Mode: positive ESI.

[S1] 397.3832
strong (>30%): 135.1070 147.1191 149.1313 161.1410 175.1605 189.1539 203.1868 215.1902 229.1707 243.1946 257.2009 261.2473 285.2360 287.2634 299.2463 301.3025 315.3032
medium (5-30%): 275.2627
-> Ion formula probably C29H49+. This scan alone may not settle the call. Much of the strong signal is not assigned to this ion. RT = 29.1 min

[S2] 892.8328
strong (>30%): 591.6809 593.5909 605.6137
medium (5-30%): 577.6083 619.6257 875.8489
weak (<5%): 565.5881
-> Ion formula probably C56H110NO6+. This scan alone may not settle the call. RT = 29.0 min.
Peaks: 591.6809 = C42H87+

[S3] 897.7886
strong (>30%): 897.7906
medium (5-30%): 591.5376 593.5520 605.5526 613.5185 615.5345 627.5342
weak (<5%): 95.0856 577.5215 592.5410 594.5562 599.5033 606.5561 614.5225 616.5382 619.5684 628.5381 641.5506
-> C56H106NaO6+; most likely C56H106O6 as [M+Na]+. No structure assigned. Likely class: Glycerolipids. RT = 29.1 min.
Peaks: 95.0856 = C7H11+; 577.5215 = C37H69O4+; 591.5376 = C38H71O4+; 599.5033 = C37H68NaO4+; 605.5526 = C39H73O4+; 613.5185 = C38H70NaO4+; 619.5684 = C40H75O4+; 627.5342 = C39H72NaO4+; 641.5506 = C40H74NaO4+; 897.7906 = C56H106NaO6+ precursor

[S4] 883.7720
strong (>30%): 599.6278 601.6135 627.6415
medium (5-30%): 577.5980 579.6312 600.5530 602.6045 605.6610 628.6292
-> The ion is C55H104NaO6+. This scan alone may not settle the call. RT = 28.9 min

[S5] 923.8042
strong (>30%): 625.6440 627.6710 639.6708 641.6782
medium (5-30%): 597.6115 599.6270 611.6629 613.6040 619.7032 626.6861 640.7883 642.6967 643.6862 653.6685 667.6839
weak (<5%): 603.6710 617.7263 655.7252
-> Ion formula probably C60H107O6+. This scan alone may not settle the call. RT = 29.2 min

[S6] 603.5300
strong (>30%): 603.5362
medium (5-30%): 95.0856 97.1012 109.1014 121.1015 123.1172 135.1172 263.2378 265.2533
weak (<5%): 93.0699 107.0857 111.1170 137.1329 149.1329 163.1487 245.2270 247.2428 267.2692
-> Small ions: 163.1487 C12H19+, 149.1329 C11H17+, 137.1329 C10H17+, 135.1172 C10H15+, 123.1172 C9H15+, 121.1015 C9H13+, 111.1170 C8H15+, 109.1014 C8H13+, 107.0857 C8H11+, 97.1012 C7H13+, 95.0856 C7H11+, 93.0699 C7H9+. RT = 28.9 min

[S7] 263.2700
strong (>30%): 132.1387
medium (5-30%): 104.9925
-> Ion formula probably C14H35N2O2+. RT = 29.1 min.
Peaks: 132.1387 = C7H18NO+ (loss of C7H17NO)

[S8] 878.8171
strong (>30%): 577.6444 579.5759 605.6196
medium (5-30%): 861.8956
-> Ion formula probably C55H108NO6+. RT = 28.9 min

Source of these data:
Organism or sample type: Homo sapiens
Mass spectrometer: LTQ Velos ETD
Material: blood plasma
Method: LC-MS/MS lipidomics, positive mode
Data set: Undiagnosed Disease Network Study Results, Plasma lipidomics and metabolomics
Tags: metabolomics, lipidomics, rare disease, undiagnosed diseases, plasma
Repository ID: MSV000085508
